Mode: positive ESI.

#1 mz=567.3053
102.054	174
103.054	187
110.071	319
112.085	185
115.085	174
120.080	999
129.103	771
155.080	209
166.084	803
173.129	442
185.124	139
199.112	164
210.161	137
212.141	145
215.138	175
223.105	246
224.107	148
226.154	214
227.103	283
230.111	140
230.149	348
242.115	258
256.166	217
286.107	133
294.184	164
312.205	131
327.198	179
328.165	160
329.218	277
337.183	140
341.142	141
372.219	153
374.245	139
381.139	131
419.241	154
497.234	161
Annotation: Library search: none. No formula scored well. Fragments with one fitting formula: 115.085 C5H11N2O+, 103.054 C8H7+, 102.054 C4H8NO2+. Elutes at 4.1 min.

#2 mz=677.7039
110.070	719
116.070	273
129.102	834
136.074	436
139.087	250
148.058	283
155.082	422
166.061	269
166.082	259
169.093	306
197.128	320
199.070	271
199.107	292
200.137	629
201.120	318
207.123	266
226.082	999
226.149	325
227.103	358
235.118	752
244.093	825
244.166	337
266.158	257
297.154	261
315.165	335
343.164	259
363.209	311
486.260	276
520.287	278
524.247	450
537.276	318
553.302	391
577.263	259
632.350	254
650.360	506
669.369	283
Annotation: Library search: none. No formula scored well. Fragments with one fitting formula: 139.087 C7H11N2O+, 116.070 C5H10NO2+. Elutes at 4.1 min.

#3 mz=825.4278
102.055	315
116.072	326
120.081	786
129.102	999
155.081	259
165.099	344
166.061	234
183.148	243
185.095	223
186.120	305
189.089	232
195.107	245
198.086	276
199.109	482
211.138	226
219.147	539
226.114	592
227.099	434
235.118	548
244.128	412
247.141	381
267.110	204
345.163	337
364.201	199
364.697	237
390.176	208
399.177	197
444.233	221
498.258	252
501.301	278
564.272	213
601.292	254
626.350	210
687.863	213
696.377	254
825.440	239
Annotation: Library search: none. No formula scored well. Fragments with one fitting formula: 102.055 C4H8NO2+. Elutes at 4.1 min.

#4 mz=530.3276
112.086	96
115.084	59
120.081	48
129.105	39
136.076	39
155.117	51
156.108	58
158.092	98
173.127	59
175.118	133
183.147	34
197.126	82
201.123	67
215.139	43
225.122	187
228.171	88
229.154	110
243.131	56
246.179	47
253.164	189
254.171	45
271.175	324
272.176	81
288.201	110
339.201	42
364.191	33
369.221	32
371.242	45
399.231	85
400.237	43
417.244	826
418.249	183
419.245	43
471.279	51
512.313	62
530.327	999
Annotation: Likely formula C23H43N7O7 ([M+H]+, ion C23H44N7O7+). Confidence 0.90. Elutes at 4.2 min.

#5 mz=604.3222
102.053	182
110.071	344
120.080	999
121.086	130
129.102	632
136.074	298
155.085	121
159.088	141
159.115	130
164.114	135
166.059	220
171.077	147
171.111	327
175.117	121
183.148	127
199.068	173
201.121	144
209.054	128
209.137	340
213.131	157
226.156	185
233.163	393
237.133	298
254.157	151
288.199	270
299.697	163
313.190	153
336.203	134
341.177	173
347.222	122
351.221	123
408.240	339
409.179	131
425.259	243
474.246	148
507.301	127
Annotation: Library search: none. No formula scored well. Fragments with one fitting formula: 155.085 C12H11+. Elutes at 4.2 min.

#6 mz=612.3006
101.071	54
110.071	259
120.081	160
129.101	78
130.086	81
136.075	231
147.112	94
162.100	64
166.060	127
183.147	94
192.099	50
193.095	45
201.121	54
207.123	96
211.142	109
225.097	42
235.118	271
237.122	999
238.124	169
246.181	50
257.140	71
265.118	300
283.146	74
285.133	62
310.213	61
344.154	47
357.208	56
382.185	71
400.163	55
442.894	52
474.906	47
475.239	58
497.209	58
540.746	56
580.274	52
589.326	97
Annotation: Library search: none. No formula scored well. Fragments with one fitting formula: 101.071 C4H9N2O+. Elutes at 4.1 min.

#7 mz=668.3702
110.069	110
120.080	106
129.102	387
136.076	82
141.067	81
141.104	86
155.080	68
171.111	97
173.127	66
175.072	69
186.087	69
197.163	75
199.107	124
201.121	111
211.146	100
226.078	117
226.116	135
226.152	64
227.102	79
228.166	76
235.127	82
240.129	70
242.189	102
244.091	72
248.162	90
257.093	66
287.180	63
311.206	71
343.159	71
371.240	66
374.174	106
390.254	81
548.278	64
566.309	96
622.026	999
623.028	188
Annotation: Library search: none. No formula scored well. Elutes at 4.2 min.

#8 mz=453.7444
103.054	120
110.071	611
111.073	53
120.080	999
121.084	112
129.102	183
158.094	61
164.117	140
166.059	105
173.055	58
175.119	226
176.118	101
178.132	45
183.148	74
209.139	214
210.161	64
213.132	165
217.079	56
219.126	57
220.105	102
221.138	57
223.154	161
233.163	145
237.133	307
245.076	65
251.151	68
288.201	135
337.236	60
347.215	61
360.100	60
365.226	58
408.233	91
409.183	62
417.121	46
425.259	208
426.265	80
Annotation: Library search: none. No formula scored well. Fragments with one fitting formula: 103.054 C8H7+. Elutes at 4.2 min.

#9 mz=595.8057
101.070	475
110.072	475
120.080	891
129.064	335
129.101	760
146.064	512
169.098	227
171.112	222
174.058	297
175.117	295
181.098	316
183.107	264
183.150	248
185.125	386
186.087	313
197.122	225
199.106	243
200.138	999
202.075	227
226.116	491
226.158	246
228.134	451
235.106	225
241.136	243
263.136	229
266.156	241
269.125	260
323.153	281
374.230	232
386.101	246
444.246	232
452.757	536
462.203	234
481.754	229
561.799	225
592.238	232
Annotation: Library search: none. No formula scored well. Fragments with one fitting formula: 101.070 C4H9N2O+. Elutes at 4.0 min.

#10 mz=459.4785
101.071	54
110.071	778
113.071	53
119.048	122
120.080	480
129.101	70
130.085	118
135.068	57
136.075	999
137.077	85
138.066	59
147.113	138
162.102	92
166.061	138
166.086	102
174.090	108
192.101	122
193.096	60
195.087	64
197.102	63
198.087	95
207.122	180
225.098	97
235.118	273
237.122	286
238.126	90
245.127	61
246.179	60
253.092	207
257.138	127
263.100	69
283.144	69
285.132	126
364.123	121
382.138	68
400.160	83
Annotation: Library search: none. No formula scored well. Fragments with one fitting formula: 113.071 C5H9N2O+, 101.071 C4H9N2O+. Elutes at 4.2 min.

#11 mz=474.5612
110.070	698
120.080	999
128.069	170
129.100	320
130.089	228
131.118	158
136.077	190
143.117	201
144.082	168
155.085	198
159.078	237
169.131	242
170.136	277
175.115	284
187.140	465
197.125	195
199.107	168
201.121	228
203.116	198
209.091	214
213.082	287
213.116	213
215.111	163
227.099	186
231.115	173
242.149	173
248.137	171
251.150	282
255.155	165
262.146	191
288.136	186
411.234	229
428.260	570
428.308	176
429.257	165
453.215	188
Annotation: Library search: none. No formula scored well. Fragments with one fitting formula: 155.085 C12H11+. Elutes at 4.0 min.

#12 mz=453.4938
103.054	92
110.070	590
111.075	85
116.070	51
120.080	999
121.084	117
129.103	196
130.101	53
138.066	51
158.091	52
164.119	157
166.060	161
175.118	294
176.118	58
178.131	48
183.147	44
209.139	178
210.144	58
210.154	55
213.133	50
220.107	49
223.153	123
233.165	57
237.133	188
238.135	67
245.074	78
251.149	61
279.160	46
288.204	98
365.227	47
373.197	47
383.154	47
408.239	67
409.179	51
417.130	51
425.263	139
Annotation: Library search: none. No formula scored well. Fragments with one fitting formula: 116.070 C5H10NO2+, 103.054 C8H7+. Elutes at 4.2 min.

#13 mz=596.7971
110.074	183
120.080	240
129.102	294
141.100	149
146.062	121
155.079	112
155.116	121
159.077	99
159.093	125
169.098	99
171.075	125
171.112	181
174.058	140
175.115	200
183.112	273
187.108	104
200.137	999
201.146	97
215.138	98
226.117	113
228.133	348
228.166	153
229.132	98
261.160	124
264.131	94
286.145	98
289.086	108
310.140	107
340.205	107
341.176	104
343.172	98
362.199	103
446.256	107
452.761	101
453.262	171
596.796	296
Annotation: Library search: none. No formula scored well. Elutes at 4.0 min.

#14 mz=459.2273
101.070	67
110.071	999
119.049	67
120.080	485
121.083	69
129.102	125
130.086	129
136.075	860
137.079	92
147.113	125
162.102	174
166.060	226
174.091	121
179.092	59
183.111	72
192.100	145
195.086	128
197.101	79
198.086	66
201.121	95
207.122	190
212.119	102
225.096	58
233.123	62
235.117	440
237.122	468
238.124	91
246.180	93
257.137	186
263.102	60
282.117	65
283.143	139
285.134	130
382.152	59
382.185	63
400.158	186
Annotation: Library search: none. No formula scored well. Fragments with one fitting formula: 101.070 C4H9N2O+. Elutes at 4.1 min.

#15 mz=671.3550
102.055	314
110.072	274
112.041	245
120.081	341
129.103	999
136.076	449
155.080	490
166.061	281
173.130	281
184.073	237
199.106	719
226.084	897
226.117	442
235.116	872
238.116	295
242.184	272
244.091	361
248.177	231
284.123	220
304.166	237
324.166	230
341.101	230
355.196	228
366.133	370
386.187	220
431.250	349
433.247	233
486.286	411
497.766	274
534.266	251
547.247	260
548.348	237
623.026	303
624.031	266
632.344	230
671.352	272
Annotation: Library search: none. No formula scored well. Fragments with one fitting formula: 102.055 C4H8NO2+. Elutes at 4.1 min.

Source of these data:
Species: Homo sapiens
Mass spectrometer: maXis
Study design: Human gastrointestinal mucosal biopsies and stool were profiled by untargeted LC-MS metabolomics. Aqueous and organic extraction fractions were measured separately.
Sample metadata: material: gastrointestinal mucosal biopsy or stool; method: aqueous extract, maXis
Project: Human dataset
